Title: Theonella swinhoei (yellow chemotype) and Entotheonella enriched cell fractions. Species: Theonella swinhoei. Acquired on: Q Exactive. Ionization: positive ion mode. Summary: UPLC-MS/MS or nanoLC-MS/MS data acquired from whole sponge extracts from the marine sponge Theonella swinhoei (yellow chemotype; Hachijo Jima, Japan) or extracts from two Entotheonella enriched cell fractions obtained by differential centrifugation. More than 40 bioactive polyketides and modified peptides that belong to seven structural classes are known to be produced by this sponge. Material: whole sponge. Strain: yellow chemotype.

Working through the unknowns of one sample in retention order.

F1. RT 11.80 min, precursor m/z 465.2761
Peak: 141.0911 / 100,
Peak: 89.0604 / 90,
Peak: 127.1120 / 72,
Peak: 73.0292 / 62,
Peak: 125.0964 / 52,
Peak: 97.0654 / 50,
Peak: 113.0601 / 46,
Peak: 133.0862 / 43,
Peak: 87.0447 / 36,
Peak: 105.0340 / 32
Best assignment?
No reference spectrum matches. No confident formula. Fragments with one fitting formula: 127.1120 C8H15O+, 125.0964 C8H13O+, 113.0601 C6H9O2+, 97.0654 C6H9O+, 89.0604 C4H9O2+, 87.0447 C4H7O2+, 73.0292 C3H5O2+.

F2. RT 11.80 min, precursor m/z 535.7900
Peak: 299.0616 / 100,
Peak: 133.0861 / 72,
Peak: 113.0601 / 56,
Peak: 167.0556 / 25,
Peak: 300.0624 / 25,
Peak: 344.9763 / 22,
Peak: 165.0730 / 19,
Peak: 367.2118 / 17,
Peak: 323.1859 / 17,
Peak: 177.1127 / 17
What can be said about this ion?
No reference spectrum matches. No confident formula. Fragments with one fitting formula: 113.0601 C6H9O2+.

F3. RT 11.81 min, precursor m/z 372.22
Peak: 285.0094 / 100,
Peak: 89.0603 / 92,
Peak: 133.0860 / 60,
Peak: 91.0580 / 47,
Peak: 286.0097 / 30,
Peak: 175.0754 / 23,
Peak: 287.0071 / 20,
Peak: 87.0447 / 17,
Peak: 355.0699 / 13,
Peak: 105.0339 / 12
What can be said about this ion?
Reads as siloxane background ion.

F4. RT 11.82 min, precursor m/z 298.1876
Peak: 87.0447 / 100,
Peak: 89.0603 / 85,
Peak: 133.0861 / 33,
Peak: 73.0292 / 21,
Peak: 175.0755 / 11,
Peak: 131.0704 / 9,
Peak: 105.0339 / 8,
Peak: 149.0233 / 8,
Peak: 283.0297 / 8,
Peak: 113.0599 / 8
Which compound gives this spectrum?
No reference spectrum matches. No confident formula. Fragments with one fitting formula: 89.0603 C4H9O2+, 87.0447 C4H7O2+, 73.0292 C3H5O2+.

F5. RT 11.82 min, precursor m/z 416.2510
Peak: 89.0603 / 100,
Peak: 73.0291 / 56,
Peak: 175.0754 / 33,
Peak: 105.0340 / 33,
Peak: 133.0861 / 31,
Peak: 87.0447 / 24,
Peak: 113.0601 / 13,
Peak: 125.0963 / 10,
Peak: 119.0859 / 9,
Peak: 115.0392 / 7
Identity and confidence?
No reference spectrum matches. No confident formula. Fragments with one fitting formula: 125.0963 C8H13O+, 119.0859 C9H11+, 115.0392 C5H7O3+, 113.0601 C6H9O2+, 89.0603 C4H9O2+, 87.0447 C4H7O2+, 73.0291 C3H5O2+.

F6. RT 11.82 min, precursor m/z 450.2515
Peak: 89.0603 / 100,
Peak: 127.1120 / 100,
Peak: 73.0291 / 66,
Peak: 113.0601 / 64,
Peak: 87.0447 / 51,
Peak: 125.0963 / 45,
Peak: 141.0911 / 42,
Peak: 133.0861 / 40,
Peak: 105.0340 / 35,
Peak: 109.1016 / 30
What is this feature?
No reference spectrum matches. No confident formula. Fragments with one fitting formula: 127.1120 C8H15O+, 125.0963 C8H13O+, 113.0601 C6H9O2+, 109.1016 C8H13+, 89.0603 C4H9O2+, 87.0447 C4H7O2+, 73.0291 C3H5O2+.

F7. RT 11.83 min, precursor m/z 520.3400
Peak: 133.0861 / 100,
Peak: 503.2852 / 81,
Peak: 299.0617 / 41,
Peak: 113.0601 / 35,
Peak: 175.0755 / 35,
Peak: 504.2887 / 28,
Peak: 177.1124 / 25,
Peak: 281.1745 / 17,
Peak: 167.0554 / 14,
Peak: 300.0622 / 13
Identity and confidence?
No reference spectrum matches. No confident formula. Fragments with one fitting formula: 113.0601 C6H9O2+.

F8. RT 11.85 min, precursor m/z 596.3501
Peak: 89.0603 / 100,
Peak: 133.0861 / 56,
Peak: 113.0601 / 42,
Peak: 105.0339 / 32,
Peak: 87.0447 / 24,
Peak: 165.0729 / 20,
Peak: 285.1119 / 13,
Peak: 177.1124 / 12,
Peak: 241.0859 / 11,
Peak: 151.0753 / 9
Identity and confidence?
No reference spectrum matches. No confident formula. Fragments with one fitting formula: 113.0601 C6H9O2+, 89.0603 C4H9O2+, 87.0447 C4H7O2+.
